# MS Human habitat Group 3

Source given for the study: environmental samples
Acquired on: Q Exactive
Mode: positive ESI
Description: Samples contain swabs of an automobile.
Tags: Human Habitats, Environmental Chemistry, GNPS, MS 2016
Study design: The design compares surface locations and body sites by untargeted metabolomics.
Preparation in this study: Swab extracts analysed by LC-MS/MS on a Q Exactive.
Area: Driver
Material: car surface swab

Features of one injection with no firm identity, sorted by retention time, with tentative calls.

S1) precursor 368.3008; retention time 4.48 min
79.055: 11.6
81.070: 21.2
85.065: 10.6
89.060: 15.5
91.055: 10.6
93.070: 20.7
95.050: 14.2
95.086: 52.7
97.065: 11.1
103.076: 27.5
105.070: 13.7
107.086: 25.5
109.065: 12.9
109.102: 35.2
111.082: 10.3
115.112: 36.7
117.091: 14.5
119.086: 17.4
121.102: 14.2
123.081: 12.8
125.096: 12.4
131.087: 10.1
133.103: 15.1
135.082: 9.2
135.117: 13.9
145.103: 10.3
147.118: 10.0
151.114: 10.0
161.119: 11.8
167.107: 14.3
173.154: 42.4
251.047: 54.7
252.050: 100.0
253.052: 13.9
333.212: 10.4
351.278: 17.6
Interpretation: Low-mass fragments fit 135.117 C10H15+, 125.096 C8H13O+, 123.081 C8H11O+, 121.102 C9H13+, 119.086 C9H11+, 117.091 C6H13O2+, 115.112 C7H15O+, 109.102 C8H13+, 109.065 C7H9O+, 107.086 C8H11+, 105.070 C8H9+, 103.076 C5H11O2+, 97.065 C6H9O+, 95.086 C7H11+, 95.050 C6H7O+, 93.070 C7H9+, 91.055 C7H7+, 89.060 C4H9O2+, 85.065 C5H9O+, 81.070 C6H9+, 79.055 C6H7+. Possible markers: 89.060 (polyethylene glycol unit).

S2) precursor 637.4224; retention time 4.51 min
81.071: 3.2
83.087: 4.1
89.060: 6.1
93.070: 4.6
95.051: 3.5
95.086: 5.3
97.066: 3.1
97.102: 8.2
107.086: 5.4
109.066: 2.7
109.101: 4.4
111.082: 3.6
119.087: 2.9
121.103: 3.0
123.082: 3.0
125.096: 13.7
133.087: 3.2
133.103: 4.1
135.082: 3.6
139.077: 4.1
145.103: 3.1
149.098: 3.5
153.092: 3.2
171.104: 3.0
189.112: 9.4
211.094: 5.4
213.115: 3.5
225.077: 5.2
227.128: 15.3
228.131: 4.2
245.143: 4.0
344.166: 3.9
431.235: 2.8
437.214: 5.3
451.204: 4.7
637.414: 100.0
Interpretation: Low-mass fragments fit 125.096 C8H13O+, 109.101 C8H13+, 107.086 C8H11+, 97.102 C7H13+, 95.086 C7H11+, 93.070 C7H9+, 89.060 C4H9O2+. Possible markers: 89.060 (polyethylene glycol unit).

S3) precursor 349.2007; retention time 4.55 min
79.056: 12.2
81.071: 26.6 C6H9+
91.055: 35.3 C7H7+
93.070: 34.2 C7H9+
95.050: 12.7 C6H7O+
95.086: 30.1 C7H11+
97.065: 14.6 C6H9O+
99.081: 18.8 C6H11O+
105.070: 21.0 C8H9+
107.086: 39.6 C8H11+
109.065: 17.0 C7H9O+
109.102: 21.6 C8H13+
119.086: 31.1 C9H11+
121.101: 19.6 C9H13+
123.081: 15.6 C8H11O+
125.096: 14.6 C8H13O+
131.086: 16.9 C10H11+
133.101: 17.7
135.080: 18.2 C9H11O+
135.117: 38.8 C10H15+
137.096: 12.4 C9H13O+
145.101: 17.3 C11H13+
147.119: 13.6
149.096: 19.0 C10H13O+
159.117: 20.2 C12H15+ loss of C8H14O5
167.107: 26.3 C10H15O2+ loss of C10H14O3
171.119: 12.1
189.151: 15.6
217.159: 12.2 C15H21O+ loss of C5H8O4
256.263: 13.7
269.190: 25.8 C19H25O+ loss of CH4O4
287.200: 31.6 C19H27O2+ loss of CH2O3
315.195: 20.3
331.194: 12.4
333.206: 35.4
349.200: 100.0 C20H29O5+ (precursor)
Interpretation: Ion C20H29O5+, likely [M+H]+ of C20H28O5; structure open. This scan alone may not settle the call. (p = 0.85).
Candidates for C20H28O5 [M+H]+, with the chance of each: Gibberellin A53, C=C1CC23CC1(O)CCC2C1(C)CCCC(C)(C(=O)O)C1C3C(=O)O 7%; Gibberellin A14, C=C1CC23CC1CCC2C1(C)CCC(O)C(C)(C(=O)O)C1C3C(=O)O 4%; not listed 89%

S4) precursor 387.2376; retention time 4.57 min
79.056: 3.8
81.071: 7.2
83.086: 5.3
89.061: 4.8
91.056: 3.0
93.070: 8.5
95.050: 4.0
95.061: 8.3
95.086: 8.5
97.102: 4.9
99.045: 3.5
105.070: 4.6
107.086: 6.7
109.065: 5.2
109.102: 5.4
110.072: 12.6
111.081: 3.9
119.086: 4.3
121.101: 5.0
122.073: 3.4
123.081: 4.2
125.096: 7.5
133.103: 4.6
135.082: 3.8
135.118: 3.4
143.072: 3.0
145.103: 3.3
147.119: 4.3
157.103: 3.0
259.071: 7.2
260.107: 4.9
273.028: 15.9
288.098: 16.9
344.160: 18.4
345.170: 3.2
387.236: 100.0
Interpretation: Best ion formula, uncertain: C20H35O7+.

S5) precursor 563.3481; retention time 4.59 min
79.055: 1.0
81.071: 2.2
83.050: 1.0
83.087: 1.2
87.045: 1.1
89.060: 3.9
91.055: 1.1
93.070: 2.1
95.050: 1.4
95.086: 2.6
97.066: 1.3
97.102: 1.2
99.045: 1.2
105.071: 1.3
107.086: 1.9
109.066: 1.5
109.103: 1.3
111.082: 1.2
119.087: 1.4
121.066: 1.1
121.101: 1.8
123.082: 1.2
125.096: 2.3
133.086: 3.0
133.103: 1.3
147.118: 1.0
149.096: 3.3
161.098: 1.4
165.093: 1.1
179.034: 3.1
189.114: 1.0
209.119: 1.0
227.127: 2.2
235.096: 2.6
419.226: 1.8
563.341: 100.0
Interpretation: Low-mass fragments fit 149.096 C10H13O+, 125.096 C8H13O+, 121.101 C9H13+, 107.086 C8H11+, 95.086 C7H11+, 93.070 C7H9+, 89.060 C4H9O2+, 81.071 C6H9+. Possible markers: 89.060 (polyethylene glycol unit).

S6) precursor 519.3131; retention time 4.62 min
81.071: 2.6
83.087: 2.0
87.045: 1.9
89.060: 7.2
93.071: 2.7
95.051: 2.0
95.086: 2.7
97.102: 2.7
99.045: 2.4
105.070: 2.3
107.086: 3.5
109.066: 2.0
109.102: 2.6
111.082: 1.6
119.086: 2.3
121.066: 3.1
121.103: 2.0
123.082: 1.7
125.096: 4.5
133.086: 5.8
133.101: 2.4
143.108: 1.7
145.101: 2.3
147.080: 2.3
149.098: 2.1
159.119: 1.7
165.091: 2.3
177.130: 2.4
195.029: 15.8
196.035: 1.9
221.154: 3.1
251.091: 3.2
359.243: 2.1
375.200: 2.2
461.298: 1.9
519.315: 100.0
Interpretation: Low-mass fragments fit 145.101 C11H13+, 125.096 C8H13O+, 119.086 C9H11+, 109.102 C8H13+, 107.086 C8H11+, 105.070 C8H9+, 99.045 C5H7O2+, 97.102 C7H13+, 95.086 C7H11+, 93.071 C7H9+, 89.060 C4H9O2+. Possible markers: 89.060 (polyethylene glycol unit).

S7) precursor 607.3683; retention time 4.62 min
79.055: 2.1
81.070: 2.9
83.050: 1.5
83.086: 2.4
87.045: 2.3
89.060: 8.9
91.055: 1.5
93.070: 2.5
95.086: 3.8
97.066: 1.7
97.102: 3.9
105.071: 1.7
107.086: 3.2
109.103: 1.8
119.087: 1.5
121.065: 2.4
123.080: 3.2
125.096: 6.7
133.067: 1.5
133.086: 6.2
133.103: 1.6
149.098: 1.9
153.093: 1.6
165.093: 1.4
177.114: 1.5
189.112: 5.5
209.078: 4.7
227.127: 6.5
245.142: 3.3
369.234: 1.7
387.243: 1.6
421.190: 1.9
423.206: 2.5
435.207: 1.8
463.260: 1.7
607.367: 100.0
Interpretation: Low-mass fragments fit 125.096 C8H13O+, 123.080 C8H11O+, 121.065 C8H9O+, 107.086 C8H11+, 97.102 C7H13+, 95.086 C7H11+, 93.070 C7H9+, 89.060 C4H9O2+, 87.045 C4H7O2+, 83.086 C6H11+, 81.070 C6H9+, 79.055 C6H7+. Possible markers: 89.060 (polyethylene glycol unit).

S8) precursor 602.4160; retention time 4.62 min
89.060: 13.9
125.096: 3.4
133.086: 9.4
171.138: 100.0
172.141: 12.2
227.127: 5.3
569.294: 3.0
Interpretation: Low-mass fragments fit 89.060 C4H9O2+. Candidate ion formulas, none certain: C34H56N3O6+, score 0.29.

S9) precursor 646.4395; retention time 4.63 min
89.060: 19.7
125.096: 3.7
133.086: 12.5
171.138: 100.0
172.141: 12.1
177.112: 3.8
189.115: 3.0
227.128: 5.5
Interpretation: Low-mass fragments fit 89.060 C4H9O2+. Possible markers: 89.060 (polyethylene glycol unit).

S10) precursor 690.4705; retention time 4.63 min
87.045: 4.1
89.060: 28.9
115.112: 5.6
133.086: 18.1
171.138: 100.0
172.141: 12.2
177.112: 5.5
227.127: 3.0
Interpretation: Candidate ion formulas, none certain: C36H69NO9P+, score 0.56. The first would be C36H68NO9P as [M+H]+. If C36H69NO9P+: main product ions: 171.138 C10H19O2+, 115.112 C7H15O+, 87.045 C4H7O2+.

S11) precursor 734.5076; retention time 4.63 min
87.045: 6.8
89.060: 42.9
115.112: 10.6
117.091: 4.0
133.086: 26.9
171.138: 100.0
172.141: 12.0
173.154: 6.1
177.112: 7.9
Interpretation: Low-mass fragments fit 173.154 C10H21O2+, 115.112 C7H15O+, 89.060 C4H9O2+, 87.045 C4H7O2+. Possible markers: 89.060 (polyethylene glycol unit).

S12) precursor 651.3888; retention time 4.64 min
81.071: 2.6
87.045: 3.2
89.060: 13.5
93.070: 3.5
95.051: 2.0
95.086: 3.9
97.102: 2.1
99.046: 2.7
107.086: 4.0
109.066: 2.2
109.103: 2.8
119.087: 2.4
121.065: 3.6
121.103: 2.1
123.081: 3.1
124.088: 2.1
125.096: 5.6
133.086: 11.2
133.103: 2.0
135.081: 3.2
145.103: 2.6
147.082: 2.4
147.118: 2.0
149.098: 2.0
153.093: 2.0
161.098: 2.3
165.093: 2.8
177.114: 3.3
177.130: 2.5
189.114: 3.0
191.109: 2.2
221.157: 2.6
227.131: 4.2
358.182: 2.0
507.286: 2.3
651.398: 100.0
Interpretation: Low-mass fragments fit 135.081 C9H11O+, 125.096 C8H13O+, 123.081 C8H11O+, 121.065 C8H9O+, 107.086 C8H11+, 95.086 C7H11+, 93.070 C7H9+, 89.060 C4H9O2+, 87.045 C4H7O2+. Possible markers: 89.060 (polyethylene glycol unit).

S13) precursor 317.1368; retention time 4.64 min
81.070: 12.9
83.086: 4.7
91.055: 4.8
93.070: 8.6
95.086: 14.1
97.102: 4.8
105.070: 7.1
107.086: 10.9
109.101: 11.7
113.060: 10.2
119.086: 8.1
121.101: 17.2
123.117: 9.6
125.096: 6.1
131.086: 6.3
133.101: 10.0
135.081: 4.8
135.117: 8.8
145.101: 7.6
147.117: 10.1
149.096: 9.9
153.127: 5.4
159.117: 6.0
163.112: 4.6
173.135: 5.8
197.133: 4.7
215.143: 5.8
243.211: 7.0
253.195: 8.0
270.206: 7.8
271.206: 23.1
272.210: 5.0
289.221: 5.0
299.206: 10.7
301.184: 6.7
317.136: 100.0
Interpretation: Low-mass fragments fit 163.112 C11H15O+, 159.117 C12H15+, 153.127 C10H17O+, 149.096 C10H13O+, 147.117 C11H15+, 145.101 C11H13+, 135.117 C10H15+, 135.081 C9H11O+, 131.086 C10H11+, 125.096 C8H13O+, 123.117 C9H15+, 121.101 C9H13+, 119.086 C9H11+, 113.060 C6H9O2+, 109.101 C8H13+, 107.086 C8H11+, 105.070 C8H9+, 97.102 C7H13+, 95.086 C7H11+, 93.070 C7H9+, 91.055 C7H7+, 83.086 C6H11+, 81.070 C6H9+. Possible markers: 91.055 (benzyl or tropylium).

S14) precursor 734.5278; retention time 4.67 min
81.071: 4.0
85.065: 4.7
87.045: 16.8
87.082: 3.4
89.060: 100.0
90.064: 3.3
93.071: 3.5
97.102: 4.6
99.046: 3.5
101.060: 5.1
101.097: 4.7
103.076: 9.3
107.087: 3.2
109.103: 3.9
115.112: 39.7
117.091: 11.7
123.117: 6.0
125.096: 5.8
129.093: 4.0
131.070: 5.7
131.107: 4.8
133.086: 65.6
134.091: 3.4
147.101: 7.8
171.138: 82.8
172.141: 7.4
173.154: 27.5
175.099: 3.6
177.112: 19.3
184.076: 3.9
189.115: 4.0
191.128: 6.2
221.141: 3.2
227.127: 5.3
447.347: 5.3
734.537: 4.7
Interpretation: Low-mass fragments fit 173.154 C10H21O2+, 131.070 C6H11O3+, 125.096 C8H13O+, 123.117 C9H15+, 117.091 C6H13O2+, 115.112 C7H15O+, 103.076 C5H11O2+, 101.060 C5H9O2+, 89.060 C4H9O2+, 87.045 C4H7O2+. Possible markers: 89.060 (polyethylene glycol unit).

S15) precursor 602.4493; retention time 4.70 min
81.070: 8.0 C6H9+
83.086: 7.8 C6H11+
87.045: 12.7 C4H7O2+
87.081: 6.3 C5H11O+
89.060: 100.0 C4H9O2+
95.086: 6.2 C7H11+
97.102: 14.8 C7H13+
99.044: 6.0 C5H7O2+
101.060: 8.9 C5H9O2+
101.097: 8.2 C6H13O+
103.076: 18.0 C5H11O2+
107.086: 8.2 C8H11+
109.102: 5.3 C8H13+
115.112: 68.8 C7H15O+
116.116: 5.6
117.091: 17.0 C6H13O2+
123.081: 5.6 C8H11O+
123.117: 6.7 C9H15+
125.096: 17.7 C8H13O+
131.107: 11.8 C7H15O2+
133.086: 57.8
147.102: 19.8 C7H15O3+
153.091: 6.2 C9H13O2+
171.138: 7.7 C10H19O2+
173.154: 48.6 C10H21O2+
177.112: 15.3 C8H17O4+
189.112: 14.9 C9H17O4+
191.128: 10.9 C9H19O4+
213.111: 5.2 C11H17O4+
217.183: 4.9
227.128: 24.2 C12H19O4+
245.138: 6.1 C12H21O5+
397.224: 7.5
447.347: 9.2
569.293: 5.9
602.450: 5.4 C29H64NO11+ (precursor)
Interpretation: Best ion formula, uncertain: C29H64NO11+. The call may need more than this one scan. (p = 0.60)
